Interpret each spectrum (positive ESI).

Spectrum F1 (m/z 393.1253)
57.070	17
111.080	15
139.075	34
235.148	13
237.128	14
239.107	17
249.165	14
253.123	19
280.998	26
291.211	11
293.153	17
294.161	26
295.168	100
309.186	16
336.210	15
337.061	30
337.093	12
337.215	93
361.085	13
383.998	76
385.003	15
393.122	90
Mass differences fit C4H8 to 337.061. Fragments with one fitting formula: 139.075 C8H11O2+, 111.080 C7H11O+. No formula scored well. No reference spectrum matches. Elutes at 10.9 min.

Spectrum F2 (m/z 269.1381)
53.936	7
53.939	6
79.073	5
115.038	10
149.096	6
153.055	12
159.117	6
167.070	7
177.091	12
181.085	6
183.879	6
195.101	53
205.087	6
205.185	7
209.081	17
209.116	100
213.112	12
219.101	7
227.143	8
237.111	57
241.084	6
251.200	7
Mass differences fit CH4O to 237.111, C2H4O2 to 209.116. Likely formula C14H20O5 ([M+H]+, ion C14H21O5+). Elutes at 14.9 min.
Chance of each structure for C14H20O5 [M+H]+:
  30% COC(=O)CC=CCC1C(=O)CCC1CC(=O)OC
  70% none of these

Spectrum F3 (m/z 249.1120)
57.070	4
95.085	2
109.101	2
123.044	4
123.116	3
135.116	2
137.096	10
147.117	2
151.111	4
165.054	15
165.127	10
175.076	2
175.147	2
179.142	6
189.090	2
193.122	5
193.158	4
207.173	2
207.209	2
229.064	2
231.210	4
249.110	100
Mass differences fit C2H4O2 to 189.090. Formula candidates: C14H17O4+, score 0.66. If C14H17O4+: fragment formulas: 193.122 C12H17O2+, 165.127 C11H17O+, 165.054 C9H9O3+, 137.096 C9H13O+. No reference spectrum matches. Elutes at 10.4 min.

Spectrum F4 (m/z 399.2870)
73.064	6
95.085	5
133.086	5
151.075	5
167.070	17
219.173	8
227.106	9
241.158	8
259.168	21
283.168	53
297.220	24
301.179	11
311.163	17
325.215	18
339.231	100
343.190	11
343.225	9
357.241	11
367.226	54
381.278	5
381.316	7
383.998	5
Ion formula C24H40NaO3+; adduct and structure open. Another ion of the same compound would help confirm this. Elutes at 10.6 min.

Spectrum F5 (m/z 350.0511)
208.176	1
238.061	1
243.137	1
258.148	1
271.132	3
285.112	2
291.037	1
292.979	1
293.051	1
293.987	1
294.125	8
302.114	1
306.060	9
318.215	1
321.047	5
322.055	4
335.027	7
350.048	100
Mass differences fit CO to 322.055, CO2 to 306.060, C4H8 to 293.987. No formula scored well. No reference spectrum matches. Elutes at 10.4 min.

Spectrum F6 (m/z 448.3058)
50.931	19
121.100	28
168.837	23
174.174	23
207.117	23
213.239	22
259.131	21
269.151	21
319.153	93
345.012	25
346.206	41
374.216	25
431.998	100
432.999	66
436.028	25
Ion formula probably C26H42NO5+. Another ion of the same compound would help confirm this. Elutes at 10.5 min.

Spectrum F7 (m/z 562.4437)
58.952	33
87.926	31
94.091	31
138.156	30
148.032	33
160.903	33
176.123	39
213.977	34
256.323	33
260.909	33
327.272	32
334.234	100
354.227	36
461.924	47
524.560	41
Ion formula C32H61NNaO5+; adduct and structure open. A better scan would help confirm this. Elutes at 13.0 min.

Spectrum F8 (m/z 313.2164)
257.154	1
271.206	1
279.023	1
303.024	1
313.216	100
Mass differences fit C2H2O to 271.206. Ion formula C21H29O2+; adduct and structure open. A better scan would help confirm this. Elutes at 10.9 min.

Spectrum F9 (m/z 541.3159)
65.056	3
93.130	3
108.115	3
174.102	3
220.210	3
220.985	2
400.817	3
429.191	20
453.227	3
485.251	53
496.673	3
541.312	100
Mass differences fit C4H8 to 485.251. Ion formula probably C32H45O7+. Elutes at 10.7 min.

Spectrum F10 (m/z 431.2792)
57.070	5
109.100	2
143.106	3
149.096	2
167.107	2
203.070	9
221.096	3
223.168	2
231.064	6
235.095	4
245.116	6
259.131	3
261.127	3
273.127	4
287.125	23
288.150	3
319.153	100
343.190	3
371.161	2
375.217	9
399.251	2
Likely formula C26H38O5 ([M+H]+, ion C26H39O5+). Elutes at 10.5 min.

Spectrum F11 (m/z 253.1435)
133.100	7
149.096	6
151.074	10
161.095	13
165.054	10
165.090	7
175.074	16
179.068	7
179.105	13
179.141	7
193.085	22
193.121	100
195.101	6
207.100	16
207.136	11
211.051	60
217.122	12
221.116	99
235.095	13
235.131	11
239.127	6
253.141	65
Mass differences fit CH4O to 221.116, 2 H2O to 217.122, C2H6O to 207.100, C2H4O2 to 193.121. Assigned ions: 221.116 C13H17O3+, 207.100 C12H15O3+, 193.121 C12H17O2+, 193.085 C11H13O3+, 175.074 C11H11O2+, 161.095 C11H13O+. Likely formula C14H20O4 ([M+H]+, ion C14H21O4+). Elutes at 15.1 min.

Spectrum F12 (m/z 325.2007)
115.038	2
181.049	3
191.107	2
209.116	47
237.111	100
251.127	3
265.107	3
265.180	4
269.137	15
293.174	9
Mass differences fit C4H8 to 269.137. Assigned ions: 293.174 C17H25O4+, 269.137 C14H21O5+, 237.111 C13H17O4+, 209.116 C12H17O3+. Likely formula C18H28O5 ([M+H]+, ion C18H29O5+). Elutes at 16.0 min.

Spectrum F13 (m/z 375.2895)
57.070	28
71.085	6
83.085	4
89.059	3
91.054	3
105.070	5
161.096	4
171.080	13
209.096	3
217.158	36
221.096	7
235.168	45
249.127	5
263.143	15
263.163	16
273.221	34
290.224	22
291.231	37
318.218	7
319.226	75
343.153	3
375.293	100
Mass differences fit C4H8 to 319.226. Fragments with one fitting formula: 105.070 C8H9+, 71.085 C5H11+, 57.070 C4H9+. Formula candidates: C24H39O3+, score 0.87. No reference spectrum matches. Elutes at 11.2 min.

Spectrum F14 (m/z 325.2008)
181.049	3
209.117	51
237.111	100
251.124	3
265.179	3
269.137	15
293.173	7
Mass differences fit C4H8 to 269.137. Likely formula C18H28O5 ([M+H]+, ion C18H29O5+). Elutes at 10.8 min.

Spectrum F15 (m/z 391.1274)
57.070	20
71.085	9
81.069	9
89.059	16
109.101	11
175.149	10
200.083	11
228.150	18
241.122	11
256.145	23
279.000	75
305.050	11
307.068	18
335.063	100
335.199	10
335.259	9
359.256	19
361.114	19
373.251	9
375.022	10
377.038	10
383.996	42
Mass differences fit C4H8 to 335.063. Fragments with one fitting formula: 109.101 C8H13+, 89.059 C4H9O2+, 81.069 C6H9+, 71.085 C5H11+, 57.070 C4H9+. Commonly read as 89.059 (polyethylene glycol unit), though other structures fit. No formula scored well. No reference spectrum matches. Elutes at 10.9 min.

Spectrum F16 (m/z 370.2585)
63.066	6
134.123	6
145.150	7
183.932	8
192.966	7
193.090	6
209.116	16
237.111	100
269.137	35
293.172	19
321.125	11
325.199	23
Mass differences fit C2H7N to 325.199. Ion formula probably C20H36NO5+. This spectrum alone may not be enough to confirm it. Much of the strong signal is not assigned to this ion. Elutes at 14.6 min.

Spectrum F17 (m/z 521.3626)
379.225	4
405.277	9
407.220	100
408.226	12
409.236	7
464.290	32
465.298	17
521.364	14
Mass differences fit C4H8 to 465.298. Formula candidates: C34H49O4+, score 0.64. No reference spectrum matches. Elutes at 12.2 min.

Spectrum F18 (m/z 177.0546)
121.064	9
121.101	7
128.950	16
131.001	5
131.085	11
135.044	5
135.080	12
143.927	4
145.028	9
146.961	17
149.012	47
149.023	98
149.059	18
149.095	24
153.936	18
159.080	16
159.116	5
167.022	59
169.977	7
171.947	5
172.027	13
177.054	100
Likely calcium adduct ion: CaC5H12N3Na+. Elutes at 14.6 min.

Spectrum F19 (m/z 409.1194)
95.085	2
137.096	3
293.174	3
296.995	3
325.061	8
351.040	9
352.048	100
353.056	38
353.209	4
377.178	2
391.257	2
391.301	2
Mass differences fit C4H8 to 353.056. Formula candidates: C23H22O5P+, score 0.18. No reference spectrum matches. Elutes at 10.5 min.

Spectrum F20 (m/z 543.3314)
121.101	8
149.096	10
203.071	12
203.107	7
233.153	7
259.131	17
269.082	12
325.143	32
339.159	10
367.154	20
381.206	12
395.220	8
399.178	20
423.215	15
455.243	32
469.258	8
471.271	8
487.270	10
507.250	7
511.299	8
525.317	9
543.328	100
Ion formula probably C32H47O7+. Elutes at 10.6 min.

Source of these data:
Source given for the study: environmental samples
Instrument: LTQ Orbitrap Elite
Preparation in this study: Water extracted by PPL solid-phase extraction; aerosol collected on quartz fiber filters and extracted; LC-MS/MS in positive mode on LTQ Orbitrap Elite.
Setting: pier ocean water
Method: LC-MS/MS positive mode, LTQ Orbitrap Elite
Extract: PPL solid-phase extraction
Material: seawater or river water
Latitude and longitude as deposited: 32.87 N, 117.26 W
Dataset: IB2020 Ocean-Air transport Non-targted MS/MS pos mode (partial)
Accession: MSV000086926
